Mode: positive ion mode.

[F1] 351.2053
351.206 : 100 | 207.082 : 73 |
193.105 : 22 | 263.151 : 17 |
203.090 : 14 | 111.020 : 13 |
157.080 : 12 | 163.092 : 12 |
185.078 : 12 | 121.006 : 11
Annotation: No confident formula. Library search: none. It comes off at 235 s.

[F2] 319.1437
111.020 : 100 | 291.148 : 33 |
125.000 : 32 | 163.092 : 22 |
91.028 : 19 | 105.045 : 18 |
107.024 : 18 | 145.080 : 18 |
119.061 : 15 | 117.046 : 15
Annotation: Neutral losses: CO to 291.148. No confident formula. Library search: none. It comes off at 235 s.

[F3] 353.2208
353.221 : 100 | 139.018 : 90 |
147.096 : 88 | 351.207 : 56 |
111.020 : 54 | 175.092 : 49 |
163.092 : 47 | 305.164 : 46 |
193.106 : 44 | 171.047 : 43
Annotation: Best ion formula, uncertain: C20H30N2NaO2+. A better scan would help confirm this. It comes off at 238 s.

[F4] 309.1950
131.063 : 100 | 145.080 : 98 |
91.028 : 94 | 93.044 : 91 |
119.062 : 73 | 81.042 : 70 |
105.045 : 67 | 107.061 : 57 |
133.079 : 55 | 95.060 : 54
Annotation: By mass alone: 107.061 C6H7N2+, 105.045 C6H5N2+, 95.060 C5H7N2+, 93.044 C5H5N2+. No confident formula. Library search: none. It comes off at 232 s.

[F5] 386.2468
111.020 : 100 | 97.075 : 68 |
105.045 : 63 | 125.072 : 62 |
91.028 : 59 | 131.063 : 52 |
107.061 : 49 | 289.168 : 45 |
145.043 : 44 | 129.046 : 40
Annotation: By mass alone: 107.061 C6H7N2+, 105.045 C6H5N2+, 97.075 C5H9N2+. No confident formula. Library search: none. It comes off at 237 s.

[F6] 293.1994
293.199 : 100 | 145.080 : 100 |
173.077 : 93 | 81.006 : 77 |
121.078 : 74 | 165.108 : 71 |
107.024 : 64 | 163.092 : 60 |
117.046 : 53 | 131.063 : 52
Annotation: No confident formula. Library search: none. It comes off at 234 s.

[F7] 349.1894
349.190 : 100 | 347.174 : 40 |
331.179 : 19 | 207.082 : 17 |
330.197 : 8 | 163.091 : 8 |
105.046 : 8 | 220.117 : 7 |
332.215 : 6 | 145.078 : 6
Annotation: Neutral losses: H2O to 331.179. No confident formula. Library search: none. It comes off at 232 s.

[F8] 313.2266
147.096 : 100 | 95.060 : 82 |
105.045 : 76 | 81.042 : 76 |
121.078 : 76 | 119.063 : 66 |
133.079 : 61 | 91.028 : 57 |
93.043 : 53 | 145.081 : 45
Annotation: By mass alone: 95.060 C5H7N2+. No confident formula. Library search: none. It comes off at 239 s.

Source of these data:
Organism or sample type: Cantharellus cascadensis
Mass spectrometer: impact HD
Study design: Wild mushroom fruiting bodies collected at a regional mushroom festival were profiled by untargeted LC-MS/MS to catalogue their metabolites. Samples are many different species with no treatment groups; blanks and QC runs are included.
Material: mushroom fruiting body tissue
Setting: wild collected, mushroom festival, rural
Extract: methanol
Study: Mount Pisgah Mushrooms 2019 Samples
Keywords: Mushrooms, Mount Pisgah
Accession: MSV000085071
